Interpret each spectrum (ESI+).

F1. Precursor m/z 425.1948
# above 10% of base peak
207.068,286.964,295.132 [C19H19O3+ (loss of C6H10O3)],304.974,407.185 [C25H27O5+ (loss of H2O)]
# below 10%
115.087,147.059,249.956,250.963,296.136,348.964,366.974,384.985,408.188
What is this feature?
Ion formula probably C25H29O6+. (p = 0.51). Retention time: 0.8 min.

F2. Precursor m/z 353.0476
# above 10% of base peak
159.005 [C7H4NaO3+ (loss of C6H10O7)],177.016 [C7H6NaO4+ (loss of C6H8O6)],199.021 [C6H8NaO6+ (loss of C7H6O4)],335.037 [C13H12NaO9+ (loss of H2O)],353.048 [C13H14NaO10+ precursor]
# below 10%
160.009,181.011 [C6H6NaO5+ (loss of C7H8O5)],336.041
Annotation?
[M+Na]+ of C13H14O10; a weak lead is O=C(O)c1ccc(OC2OC(C(=O)O)C(O)C(O)C2O)cc1O or something close to it. Class: Organooxygen compounds. (p = 0.51). Retention time: 0.8 min.
Structure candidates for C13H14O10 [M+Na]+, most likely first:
  O=C(O)c1ccc(OC2OC(C(=O)O)C(O)C(O)C2O)cc1O 0.33
  O=C(O)c1cccc(OC2OC(C(=O)O)C(O)C(O)C2O)c1O 0.11
  O=C(O)c1ccc(O)cc1OC1OC(C(=O)O)C(O)C(O)C1O 0.05
  O=C(O)c1cc(OC2OC(C(=O)O)C(O)C(O)C2O)ccc1O 0.04
  other 0.47

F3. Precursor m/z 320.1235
# above 10% of base peak
130.065 [C9H8N+ (loss of C6H10N2O5)],132.081 [C9H10N+ (loss of C6H8N2O5)],144.081 [C10H10N+ (loss of C5H8N2O5)],159.092 [C10H11N2+ (loss of C5H7NO5)],170.060 [C11H8NO+ (loss of C4H10N2O4)],303.097 [C15H15N2O5+ (loss of NH3)]
# below 10%
145.084,160.095,201.123,261.087 [C13H13N2O4+ (loss of C2H5NO)],285.087 [C15H13N2O4+ (loss of H2O + NH3)],304.101,320.124 [C15H18N3O5+ precursor]
Best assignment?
Likely Tryptophyl-Aspartate, NC(Cc1c[nH]c2ccccc12)C(=O)NC(CC(=O)O)C(=O)O or a close isomer (C15H17N3O5, [M+H]+). (p = 0.70). Retention time: 0.8 min.
Structure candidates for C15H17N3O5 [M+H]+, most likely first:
  Tryptophyl-Aspartate, NC(Cc1c[nH]c2ccccc12)C(=O)NC(CC(=O)O)C(=O)O 0.70
  other 0.30

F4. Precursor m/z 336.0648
# above 10% of base peak
191.027 [C9H7N2OS+ (loss of C5H7NO4)],193.043 [C9H9N2OS+ (loss of C5H5NO4)],336.065 [C14H14N3O5S+ precursor]
# below 10%
100.039 [C4H6NO2+],102.055 [C4H8NO2+],116.071,136.076,192.031,201.123,202.127,246.069,248.085,295.037
Which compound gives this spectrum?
Ion formula probably C14H14N3O5S+. Class: Carboxylic acids and derivatives. (p = 0.69). Retention time: 0.9 min.
Structure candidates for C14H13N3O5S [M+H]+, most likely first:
  CCOc1ccc2nc(N=NC(C(C)=O)C(=O)C(=O)O)sc2c1 (in silico) 0.14
  other 0.86

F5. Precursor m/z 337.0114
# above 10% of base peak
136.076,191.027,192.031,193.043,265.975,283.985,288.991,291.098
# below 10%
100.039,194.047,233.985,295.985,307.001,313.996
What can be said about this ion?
Fragments with one fitting formula: 136.076 C8H10NO+, 100.039 C4H6NO2+. Retention time: 1.0 min.

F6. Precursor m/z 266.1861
# above 10% of base peak
112.076 [C6H10NO+ (loss of C8H14N2O)],114.091 [C6H12NO+ (loss of C8H12N2O)],120.081 [C8H10N+ (loss of C6H14N2O2)],166.086 [C9H12NO2+ (loss of C5H12N2)],266.186 [C14H24N3O2+ precursor]
# below 10%
113.079,121.084,136.076 [C8H10NO+ (loss of C6H14N2O)],137.107,169.134,202.097,221.128,248.103,248.176
Best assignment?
Ion formula probably C14H24N3O2+. (p = 0.75). Retention time: 1.0 min.

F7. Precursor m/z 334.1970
# above 10% of base peak
187.995,201.123,317.027
# below 10%
100.039 [C4H6NO2+],102.091 [C5H12NO+],137.107,154.086 [C8H12NO2+ (loss of C6H16N2O4)],159.092 [C10H11N2+ (loss of C4H17NO6)],165.102 [C9H13N2O+ (loss of C5H15NO5)],170.060,202.127,216.087 [C9H14NO5+ (loss of C5H14N2O)],317.113,334.197 [C14H28N3O6+ precursor]
Identity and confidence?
Ion formula probably C14H28N3O6+. This spectrum alone may not be enough to confirm it. (p = 0.57). Retention time: 1.0 min.

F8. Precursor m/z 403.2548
# above 10% of base peak
168.102 [C9H14NO2+],185.128 [C9H17N2O2+],219.134 [C9H19N2O4+ (loss of C9H16N2O2)],303.239 [C14H31N4O3+ (loss of C4H4O3)],403.255 [C18H35N4O6+ precursor]
# below 10%
100.039 [C4H6NO2+],154.050 [C7H8NO3+],186.132,201.123,203.139 [C9H19N2O3+],267.134,285.145 [C13H21N2O5+ (loss of C5H14N2O)],298.056,301.139 [C13H21N2O6+ (loss of C5H14N2)]
Identity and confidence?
C18H35N4O6+; most likely C18H34N4O6 as [M+H]+. No structure assigned. (p = 0.90). Retention time: 1.0 min.
Structure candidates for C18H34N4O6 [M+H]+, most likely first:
  NCCCCCNC(=O)CCC(=O)N(O)CCCCCNC(=O)CCC(=O)O (in silico) 0.13
  NCCCCCN(O)C(=O)CCC(=O)NCCCCCN(O)C(=O)CCC=O 0.06
  other 0.81

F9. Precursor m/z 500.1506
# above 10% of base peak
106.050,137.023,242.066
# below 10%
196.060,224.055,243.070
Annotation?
Fragments with one fitting formula: 106.050 C3H8NO3+. Formula candidates: C20H26N3O12+ 0.14. Retention time: 1.0 min.

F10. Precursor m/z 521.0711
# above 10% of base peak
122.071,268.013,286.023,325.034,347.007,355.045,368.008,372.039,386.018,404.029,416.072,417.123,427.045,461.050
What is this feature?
Precursor loses C2H4O2 to 461.050. Fragments with one fitting formula: 122.071 C6H8N3+. Retention time: 1.1 min.

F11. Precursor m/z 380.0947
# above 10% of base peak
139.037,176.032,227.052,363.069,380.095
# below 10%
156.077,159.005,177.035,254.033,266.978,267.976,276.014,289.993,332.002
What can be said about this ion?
Precursor loses NH3 to 363.069. Formula candidates: C13H22N3O6S2+ 0.50. Retention time: 1.1 min.

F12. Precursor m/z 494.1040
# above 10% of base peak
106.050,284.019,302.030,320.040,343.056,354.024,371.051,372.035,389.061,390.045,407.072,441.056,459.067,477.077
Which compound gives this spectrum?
Precursor loses NH3 to 477.077, H2O + NH3 to 459.067. Formula candidates: C20H20N3O12+ 0.71; C21H24N3O7S2+ 0.20. The first would be C20H19N3O12 as [M+H]+. If C20H20N3O12+: peaks explained: 477.077 C20H17N2O12+, 459.067 C20H15N2O11+, 441.056 C20H13N2O10+, 407.072 C17H15N2O10+, 390.045 C17H12NO10+, 389.061 C17H13N2O9+, 372.035 C17H10NO9+, 371.051 C17H11N2O8+, 343.056 C16H11N2O7+, 320.040 C14H10NO8+, 302.030 C14H8NO7+, 106.050 C3H8NO3+. Retention time: 1.1 min.

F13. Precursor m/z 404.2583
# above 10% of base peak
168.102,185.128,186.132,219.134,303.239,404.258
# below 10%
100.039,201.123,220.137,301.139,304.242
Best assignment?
Ion formula probably C18H35N4O6+. The selected precursor is its M+1 isotope peak. (p = 0.61). Retention time: 1.2 min.

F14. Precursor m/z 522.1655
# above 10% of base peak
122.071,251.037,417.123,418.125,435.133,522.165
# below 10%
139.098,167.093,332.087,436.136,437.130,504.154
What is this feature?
Fragments with one fitting formula: 122.071 C6H8N3+. Formula candidates: C22H28N5O8S+ 0.21. Retention time: 1.2 min.

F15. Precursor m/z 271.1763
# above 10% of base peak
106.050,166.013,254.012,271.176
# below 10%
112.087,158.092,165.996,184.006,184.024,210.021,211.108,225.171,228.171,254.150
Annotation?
Precursor loses NH3 to 254.150, HNCO to 228.171, CH2O2 to 225.171. Fragments with one fitting formula: 158.092 C6H12N3O2+, 112.087 C5H10N3+, 106.050 C3H8NO3+. Retention time: 1.4 min.

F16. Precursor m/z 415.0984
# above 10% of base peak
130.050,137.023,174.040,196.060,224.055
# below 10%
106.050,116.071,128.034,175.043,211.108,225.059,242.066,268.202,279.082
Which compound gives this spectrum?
Formula candidates: C16H19N2O11+ 0.74; C17H23N2O6S2+ 0.19. The first would be C16H18N2O11 as [M+H]+. If C16H19N2O11+: fragments: 279.082 C9H15N2O8+, 242.066 C10H12NO6+, 224.055 C10H10NO5+, 211.108 C10H15N2O3+, 196.060 C9H10NO4+, 174.040 C6H8NO5+, 137.023 C7H5O3+, 130.050 C5H8NO3+, 128.034 C5H6NO3+. Retention time: 1.5 min.

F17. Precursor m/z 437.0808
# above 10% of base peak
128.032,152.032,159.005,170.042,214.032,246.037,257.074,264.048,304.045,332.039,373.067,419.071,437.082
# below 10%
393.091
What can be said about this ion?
Precursor loses H2O to 419.071. Formula candidates: C17H22N2NaO6S2+ 0.28. Retention time: 1.5 min.

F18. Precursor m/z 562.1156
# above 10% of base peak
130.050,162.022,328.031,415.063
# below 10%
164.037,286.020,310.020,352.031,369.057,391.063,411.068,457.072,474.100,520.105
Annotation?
Fragments with one fitting formula: 130.050 C5H8NO3+. Formula candidates: C21H28N3O11S2+ 0.30. Retention time: 1.5 min.

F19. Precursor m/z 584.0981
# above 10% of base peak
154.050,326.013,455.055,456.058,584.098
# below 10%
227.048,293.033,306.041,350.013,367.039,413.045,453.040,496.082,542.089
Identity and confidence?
Precursor loses C5H7NO3 to 455.055. Fragments with one fitting formula: 154.050 C7H8NO3+. Retention time: 1.6 min.

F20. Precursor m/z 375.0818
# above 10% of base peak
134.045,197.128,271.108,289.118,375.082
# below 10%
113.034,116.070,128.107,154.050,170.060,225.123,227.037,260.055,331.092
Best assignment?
Fragments with one fitting formula: 116.070 C5H10NO2+, 113.034 C4H5N2O2+. Retention time: 1.7 min.

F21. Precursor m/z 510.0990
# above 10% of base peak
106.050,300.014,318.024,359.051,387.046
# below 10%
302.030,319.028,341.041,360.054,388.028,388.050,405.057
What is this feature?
Fragments with one fitting formula: 106.050 C3H8NO3+. Formula candidates: C20H20N3O13+ 0.11. Retention time: 1.7 min.

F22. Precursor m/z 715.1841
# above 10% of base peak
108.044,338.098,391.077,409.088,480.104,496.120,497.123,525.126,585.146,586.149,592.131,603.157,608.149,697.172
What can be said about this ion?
Precursor loses H2O to 697.172, C12H20O10 to 391.077. Retention time: 1.7 min.

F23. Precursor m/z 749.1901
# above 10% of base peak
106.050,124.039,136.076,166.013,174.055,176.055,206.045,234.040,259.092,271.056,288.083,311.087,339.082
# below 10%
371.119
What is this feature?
Fragments with one fitting formula: 136.076 C8H10NO+, 124.039 C6H6NO2+, 106.050 C3H8NO3+. Retention time: 1.7 min.

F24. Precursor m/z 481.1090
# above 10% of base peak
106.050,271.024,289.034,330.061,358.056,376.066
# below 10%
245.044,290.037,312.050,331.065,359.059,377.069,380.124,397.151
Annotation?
Formula candidates: C20H21N2O12+ 0.54. The first would be C20H20N2O12 as [M+H]+. If C20H21N2O12+: fragments: 376.066 C17H14NO9+, 358.056 C17H12NO8+, 330.061 C16H12NO7+, 312.050 C16H10NO6+, 289.034 C14H9O7+, 106.050 C3H8NO3+. Retention time: 1.7 min.

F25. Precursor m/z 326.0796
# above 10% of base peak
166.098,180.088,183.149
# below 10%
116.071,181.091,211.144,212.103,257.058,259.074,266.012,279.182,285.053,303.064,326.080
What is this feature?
Unassigned. Retention time: 1.8 min.

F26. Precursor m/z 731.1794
# above 10% of base peak
124.039,338.099,391.077,409.088 [C20H18NaO8+],452.108,496.124 [C22H24O13+•],497.128,541.120 [C23H25O15+ (loss of C9H11NaO3)],601.141 [C25H29O17+ (loss of C7H7NaO)],608.142,713.168 [C32H34NaO17+ (loss of H2O)]
# below 10%
392.081,521.114,602.145
Annotation?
Ion formula probably C32H36NaO18+. (p = 0.83). Retention time: 1.8 min.

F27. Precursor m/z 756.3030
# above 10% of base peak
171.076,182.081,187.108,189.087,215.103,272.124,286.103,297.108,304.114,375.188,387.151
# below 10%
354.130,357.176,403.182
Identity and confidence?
Fragments with one fitting formula: 171.076 C7H11N2O3+. Formula candidates: C30H50N3O19+ 0.18. Retention time: 1.9 min.

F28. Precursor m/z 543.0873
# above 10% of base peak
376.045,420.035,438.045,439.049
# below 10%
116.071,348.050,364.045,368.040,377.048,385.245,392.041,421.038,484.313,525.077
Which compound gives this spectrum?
Formula candidates: C24H19N2O13+ 0.20. Retention time: 1.9 min.

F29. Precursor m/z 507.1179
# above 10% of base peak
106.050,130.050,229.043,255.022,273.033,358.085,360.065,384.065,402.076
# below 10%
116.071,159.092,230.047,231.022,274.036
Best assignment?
Fragments with one fitting formula: 130.050 C5H8NO3+, 116.071 C5H10NO2+, 106.050 C3H8NO3+. Retention time: 1.9 min.

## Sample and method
Organism: Streptomyces sp.
Mass spectrometer: Q Exactive
Study design: Culture extracts of about 100 Streptomyces strains grown on ISP-2 agar medium were profiled by untargeted LC-MS/MS to expand public MS/MS data on actinomycete natural products. The design is a survey of many strains, with no treatment comparison.
Sample metadata: time: 14 days; material: culture extract; method: C18 reversed phase, positive mode DDA, Q Exactive; medium: ISP-2 agar; extract: methanol
Title: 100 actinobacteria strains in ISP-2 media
